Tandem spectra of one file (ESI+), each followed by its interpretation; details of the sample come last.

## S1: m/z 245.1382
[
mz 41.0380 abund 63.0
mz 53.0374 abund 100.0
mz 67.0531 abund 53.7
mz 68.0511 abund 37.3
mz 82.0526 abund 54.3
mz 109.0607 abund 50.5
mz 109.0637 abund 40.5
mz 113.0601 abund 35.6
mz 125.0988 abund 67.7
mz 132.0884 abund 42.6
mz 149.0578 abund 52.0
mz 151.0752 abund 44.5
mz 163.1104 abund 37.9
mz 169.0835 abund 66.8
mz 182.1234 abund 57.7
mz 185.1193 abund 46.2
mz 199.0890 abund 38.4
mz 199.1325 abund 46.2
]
Best ion formula, uncertain: C12H21O5+. This spectrum alone may not be enough to confirm it. Much of the strong signal is not assigned to this ion.

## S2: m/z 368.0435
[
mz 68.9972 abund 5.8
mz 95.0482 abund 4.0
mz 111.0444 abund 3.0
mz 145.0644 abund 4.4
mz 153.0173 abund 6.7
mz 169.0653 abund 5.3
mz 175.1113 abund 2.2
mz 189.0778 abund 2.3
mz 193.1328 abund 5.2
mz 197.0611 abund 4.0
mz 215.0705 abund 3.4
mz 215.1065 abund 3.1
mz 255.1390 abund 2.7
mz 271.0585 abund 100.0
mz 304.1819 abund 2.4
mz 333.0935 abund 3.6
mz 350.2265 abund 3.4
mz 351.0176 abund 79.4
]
Precursor loses NH3 to 351.0176. Formula candidates: C18H11ClN3O4+ (63% of fragment height). If right, neutral C18H10ClN3O4, [M+H]+. Under C18H11ClN3O4+: fragments: 169.0653 C12H9O+, 153.0173 C7H5O4+, 68.9972 C3HO2+. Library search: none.

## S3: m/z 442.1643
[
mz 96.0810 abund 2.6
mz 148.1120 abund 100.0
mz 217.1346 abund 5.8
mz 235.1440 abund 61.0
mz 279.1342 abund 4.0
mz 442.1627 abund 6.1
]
Small ions: 148.1120 C10H14N+. No formula scored well. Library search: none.
